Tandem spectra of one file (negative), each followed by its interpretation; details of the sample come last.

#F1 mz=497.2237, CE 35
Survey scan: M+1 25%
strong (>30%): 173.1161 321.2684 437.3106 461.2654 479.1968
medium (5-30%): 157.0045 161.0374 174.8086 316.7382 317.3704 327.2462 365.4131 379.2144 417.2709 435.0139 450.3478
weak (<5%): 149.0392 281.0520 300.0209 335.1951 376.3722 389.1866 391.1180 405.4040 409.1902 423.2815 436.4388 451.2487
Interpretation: Tentative composition C21H37O13-. Much of the strong signal is not assigned to this ion. Elutes at 2282 s.

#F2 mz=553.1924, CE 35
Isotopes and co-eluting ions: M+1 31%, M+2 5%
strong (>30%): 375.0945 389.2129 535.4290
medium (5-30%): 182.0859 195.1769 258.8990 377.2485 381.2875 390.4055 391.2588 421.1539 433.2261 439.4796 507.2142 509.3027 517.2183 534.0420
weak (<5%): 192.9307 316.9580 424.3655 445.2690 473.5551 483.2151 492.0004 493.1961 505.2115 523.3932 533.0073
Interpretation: Tentative composition C26H33O13-. This scan alone may not settle the call. Much of the strong signal is not assigned to this ion. Elutes at 2382 s.

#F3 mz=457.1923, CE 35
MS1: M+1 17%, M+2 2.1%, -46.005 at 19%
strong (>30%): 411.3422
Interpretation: Tentative composition C18H33O13-. Another ion of the same compound would help confirm this. Much of the strong signal is not assigned to this ion. Elutes at 2313 s.

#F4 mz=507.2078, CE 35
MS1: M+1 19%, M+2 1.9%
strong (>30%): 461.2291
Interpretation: Tentative composition C22H35O13-. This scan alone may not settle the call. Much of the strong signal is not assigned to this ion. Elutes at 2341 s.

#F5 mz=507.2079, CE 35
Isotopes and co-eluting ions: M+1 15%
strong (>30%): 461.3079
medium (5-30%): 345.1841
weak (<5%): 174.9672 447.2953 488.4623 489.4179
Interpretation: Tentative composition C22H35O13-. This scan alone may not settle the call. Much of the strong signal is not assigned to this ion. Elutes at 2392 s.

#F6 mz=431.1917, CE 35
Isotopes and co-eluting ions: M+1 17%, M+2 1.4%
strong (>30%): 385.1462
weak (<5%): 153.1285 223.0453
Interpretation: Tentative composition C20H31O10-. This scan alone may not settle the call. Much of the strong signal is not assigned to this ion. Elutes at 2339 s.

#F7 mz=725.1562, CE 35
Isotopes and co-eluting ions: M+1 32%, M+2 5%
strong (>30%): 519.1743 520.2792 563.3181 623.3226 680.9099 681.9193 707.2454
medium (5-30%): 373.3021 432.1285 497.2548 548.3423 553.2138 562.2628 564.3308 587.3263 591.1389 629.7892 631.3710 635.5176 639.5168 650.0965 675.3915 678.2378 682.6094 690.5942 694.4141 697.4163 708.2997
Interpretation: Composition C31H33O20-; not identified further. This scan alone may not settle the call. Much of the strong signal is not assigned to this ion. Elutes at 2351 s.

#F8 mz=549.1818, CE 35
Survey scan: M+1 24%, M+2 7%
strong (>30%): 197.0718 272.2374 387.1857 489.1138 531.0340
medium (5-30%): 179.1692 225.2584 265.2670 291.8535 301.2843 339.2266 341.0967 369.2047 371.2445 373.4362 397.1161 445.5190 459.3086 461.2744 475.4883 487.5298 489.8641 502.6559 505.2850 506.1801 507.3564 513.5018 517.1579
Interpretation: Tentative composition C23H33O15-. This scan alone may not settle the call. Much of the strong signal is not assigned to this ion. Elutes at 2394 s.

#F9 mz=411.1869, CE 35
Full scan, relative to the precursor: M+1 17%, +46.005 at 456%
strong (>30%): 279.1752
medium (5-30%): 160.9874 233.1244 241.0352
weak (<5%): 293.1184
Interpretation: Tentative composition C17H31O11-. This scan alone may not settle the call. Much of the strong signal is not assigned to this ion. Elutes at 2320 s.

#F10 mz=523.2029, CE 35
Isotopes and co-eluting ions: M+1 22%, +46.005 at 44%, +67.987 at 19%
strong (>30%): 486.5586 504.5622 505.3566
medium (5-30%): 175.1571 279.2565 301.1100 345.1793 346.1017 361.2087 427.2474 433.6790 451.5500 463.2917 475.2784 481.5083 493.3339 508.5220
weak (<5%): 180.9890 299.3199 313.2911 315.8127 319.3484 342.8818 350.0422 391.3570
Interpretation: Tentative composition C22H35O14-. Another ion of the same compound would help confirm this. Much of the strong signal is not assigned to this ion. Elutes at 2310 s.

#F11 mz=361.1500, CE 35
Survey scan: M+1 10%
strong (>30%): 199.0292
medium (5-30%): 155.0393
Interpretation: Tentative composition C16H25O9-. This scan alone may not settle the call. Much of the strong signal is not assigned to this ion. Elutes at 2400 s.

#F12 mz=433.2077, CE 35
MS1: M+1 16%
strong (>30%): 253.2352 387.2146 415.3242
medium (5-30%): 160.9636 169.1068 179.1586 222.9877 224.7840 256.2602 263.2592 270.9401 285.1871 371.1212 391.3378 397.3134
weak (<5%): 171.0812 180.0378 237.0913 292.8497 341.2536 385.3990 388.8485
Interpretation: Tentative composition C20H33O10-. This scan alone may not settle the call. Much of the strong signal is not assigned to this ion. Elutes at 2285 s.

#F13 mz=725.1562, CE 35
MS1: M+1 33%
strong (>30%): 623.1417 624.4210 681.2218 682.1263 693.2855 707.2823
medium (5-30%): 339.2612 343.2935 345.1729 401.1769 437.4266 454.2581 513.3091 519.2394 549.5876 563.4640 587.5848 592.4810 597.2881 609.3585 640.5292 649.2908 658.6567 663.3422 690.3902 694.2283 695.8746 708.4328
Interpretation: Tentative composition C31H33O20-. This scan alone may not settle the call. Much of the strong signal is not assigned to this ion. Elutes at 2384 s.

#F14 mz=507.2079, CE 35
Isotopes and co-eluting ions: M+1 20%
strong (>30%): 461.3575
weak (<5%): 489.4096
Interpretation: Tentative composition C22H35O13-. This scan alone may not settle the call. Much of the strong signal is not assigned to this ion. Elutes at 2367 s.

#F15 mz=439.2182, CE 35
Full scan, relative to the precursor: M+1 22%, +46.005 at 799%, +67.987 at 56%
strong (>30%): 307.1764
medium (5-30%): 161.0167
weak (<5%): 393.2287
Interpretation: Tentative composition C19H35O11-. Elutes at 2293 s.
Peaks: 307.1764 C14H27O7-

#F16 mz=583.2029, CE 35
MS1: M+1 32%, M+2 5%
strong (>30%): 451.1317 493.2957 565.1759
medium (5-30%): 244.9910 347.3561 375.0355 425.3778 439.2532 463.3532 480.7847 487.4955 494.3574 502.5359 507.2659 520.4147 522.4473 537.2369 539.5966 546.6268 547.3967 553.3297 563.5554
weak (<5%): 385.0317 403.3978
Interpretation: Tentative composition C27H35O14-. This scan alone may not settle the call. Much of the strong signal is not assigned to this ion. Elutes at 2304 s.

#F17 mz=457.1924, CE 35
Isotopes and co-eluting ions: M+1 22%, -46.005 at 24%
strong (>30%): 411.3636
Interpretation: Tentative composition C18H33O13-. Another ion of the same compound would help confirm this. Much of the strong signal is not assigned to this ion. Elutes at 2311 s.

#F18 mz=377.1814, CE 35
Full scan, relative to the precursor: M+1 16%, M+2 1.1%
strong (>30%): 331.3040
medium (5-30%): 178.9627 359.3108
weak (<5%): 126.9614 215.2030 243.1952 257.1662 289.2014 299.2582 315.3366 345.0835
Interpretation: Tentative composition C17H29O9-. This scan alone may not settle the call. Much of the strong signal is not assigned to this ion. Elutes at 2308 s.

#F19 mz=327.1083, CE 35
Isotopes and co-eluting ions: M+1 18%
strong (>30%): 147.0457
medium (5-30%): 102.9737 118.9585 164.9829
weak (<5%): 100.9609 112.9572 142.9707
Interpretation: Tentative composition C15H19O8-. This scan alone may not settle the call. Elutes at 2303 s.
Structure candidates, most likely first: Bis(2-methoxyethyl) phthalate, COCCOC(=O)c1ccccc1C(=O)OCCOC as [M+HCOO]- (0.36) | O=C(O)C(COC1OC(CO)C(O)C(O)C1O)c1ccccc1 as [M-H]- (0.04) | other (0.60)
Peaks: 147.0457 C9H7O2-

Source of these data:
Listed for the study as a whole: Petroselinum crispum, blank sample
Acquired on: LTQ-FT (Thermo Fisher Scientific)
Sample: organism: Petroselinum crispum; cultivar: Paramount; tissue: shoot; treatment: cultivation shelf grown
Data set: LC-MS analysis of parsley
